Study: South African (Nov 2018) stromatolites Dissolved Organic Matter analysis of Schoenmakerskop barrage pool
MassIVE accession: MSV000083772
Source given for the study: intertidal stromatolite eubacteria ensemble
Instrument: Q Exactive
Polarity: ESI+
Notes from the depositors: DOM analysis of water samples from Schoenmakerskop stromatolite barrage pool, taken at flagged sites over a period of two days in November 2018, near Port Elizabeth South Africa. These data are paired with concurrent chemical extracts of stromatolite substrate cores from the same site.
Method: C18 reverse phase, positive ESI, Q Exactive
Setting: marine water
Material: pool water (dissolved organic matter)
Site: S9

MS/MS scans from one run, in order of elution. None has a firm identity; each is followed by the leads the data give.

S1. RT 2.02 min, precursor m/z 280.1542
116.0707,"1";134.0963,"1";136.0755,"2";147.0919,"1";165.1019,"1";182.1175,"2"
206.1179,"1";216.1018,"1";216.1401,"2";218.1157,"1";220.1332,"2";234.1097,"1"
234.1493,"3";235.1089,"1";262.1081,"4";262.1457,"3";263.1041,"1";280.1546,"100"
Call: Tentative composition C15H22NO4+.
Fragment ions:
116.0707: C5H10NO2+
134.0963: C9H12N+
136.0755: C8H10NO+
182.1175: C10H16NO2+ (loss of C5H6O2)
206.1179: C12H16NO2+ (loss of C3H6O2)
216.1018: C13H14NO2+ (loss of C2H8O2)
220.1332: C13H18NO2+ (loss of C2H4O2)
234.1493: C14H20NO2+ (loss of CH2O2)
280.1546: C15H22NO4+ (precursor)

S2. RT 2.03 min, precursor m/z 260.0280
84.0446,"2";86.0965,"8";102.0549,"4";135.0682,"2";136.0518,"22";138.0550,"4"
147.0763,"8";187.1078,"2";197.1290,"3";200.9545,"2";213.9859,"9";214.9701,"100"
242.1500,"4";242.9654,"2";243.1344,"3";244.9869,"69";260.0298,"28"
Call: Tentative composition C10H15BrNO2+.
Fragment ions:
86.0965: C5H12N+
136.0518: C8H8O2+•
213.9859: C8H9BrNO+ (loss of C2H6O)
214.9701: C8H8BrO2+ (loss of C2H7N)
260.0298: C10H15BrNO2+ (precursor)

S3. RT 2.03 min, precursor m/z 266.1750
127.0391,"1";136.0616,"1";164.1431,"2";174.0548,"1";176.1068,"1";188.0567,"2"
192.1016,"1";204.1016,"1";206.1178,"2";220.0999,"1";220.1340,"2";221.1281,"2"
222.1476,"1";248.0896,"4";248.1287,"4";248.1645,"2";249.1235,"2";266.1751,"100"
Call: Tentative composition C15H24NO3+.

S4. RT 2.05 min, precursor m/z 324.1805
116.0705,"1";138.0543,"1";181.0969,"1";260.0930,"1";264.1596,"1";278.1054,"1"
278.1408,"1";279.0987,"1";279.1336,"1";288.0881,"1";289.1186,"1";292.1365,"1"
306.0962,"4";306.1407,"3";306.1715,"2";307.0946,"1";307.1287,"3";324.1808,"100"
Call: Tentative composition C17H26NO5+.

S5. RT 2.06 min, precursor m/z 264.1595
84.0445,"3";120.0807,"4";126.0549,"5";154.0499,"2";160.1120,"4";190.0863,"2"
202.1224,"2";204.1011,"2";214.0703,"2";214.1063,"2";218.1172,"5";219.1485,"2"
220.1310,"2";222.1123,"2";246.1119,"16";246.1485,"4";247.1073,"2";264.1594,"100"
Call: Tentative composition C15H22NO3+.
Fragment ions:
84.0445: C4H6NO+
120.0807: C8H10N+
126.0549: C6H8NO2+
154.0499: C7H8NO3+
160.1120: C11H14N+
190.0863: C11H12NO2+ (loss of C4H10O)
202.1224: C13H16NO+ (loss of C2H6O2)
204.1011: C12H14NO2+ (loss of C3H8O)
218.1172: C13H16NO2+ (loss of C2H6O)
222.1123: C12H16NO3+ (loss of C3H6)
246.1485: C15H20NO2+ (loss of H2O)
264.1594: C15H22NO3+ (precursor)

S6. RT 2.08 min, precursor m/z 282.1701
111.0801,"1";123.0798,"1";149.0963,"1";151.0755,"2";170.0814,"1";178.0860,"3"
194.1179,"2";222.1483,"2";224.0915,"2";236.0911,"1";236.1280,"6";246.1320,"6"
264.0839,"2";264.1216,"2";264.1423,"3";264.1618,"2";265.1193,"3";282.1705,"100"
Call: C15H24NO4+; most likely C15H23NO4 as [M+H]+. No structure assigned.
Fragment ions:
111.0801: C7H11O+
123.0798: C8H11O+
149.0963: C10H13O+
151.0755: C9H11O2+
170.0814: C8H12NO3+
178.0860: C10H12NO2+
194.1179: C11H16NO2+ (loss of C4H8O2)
222.1483: C13H20NO2+ (loss of C2H4O2)
224.0915: C11H14NO4+ (loss of C4H10)
236.1280: C13H18NO3+ (loss of C2H6O)
282.1705: C15H24NO4+ (precursor)

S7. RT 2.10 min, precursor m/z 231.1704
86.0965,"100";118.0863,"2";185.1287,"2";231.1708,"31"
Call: [M+H]+ of C11H22N2O3; a weak lead is H-Ile-Val-OH, CCC(C)C(N)C(=O)NC(C(=O)O)C(C)C or something close to it. Likely class: Carboxylic acids and derivatives.
Candidates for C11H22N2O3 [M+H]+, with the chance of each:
0.51 H-Ile-Val-OH, CCC(C)C(N)C(=O)NC(C(=O)O)C(C)C
0.06 Leucylvaline, CC(C)CC(N)C(=O)NC(C(=O)O)C(C)C
0.43 none of these
Fragment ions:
86.0965: C5H12N+
231.1708: C11H23N2O3+ (precursor)

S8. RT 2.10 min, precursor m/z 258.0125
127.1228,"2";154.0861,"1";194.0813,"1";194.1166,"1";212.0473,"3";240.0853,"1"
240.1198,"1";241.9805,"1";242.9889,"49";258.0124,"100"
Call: Tentative formulas, best first: C10H13BrNO2+, score 0.68. The first would be C10H12BrNO2 as [M+H]+.
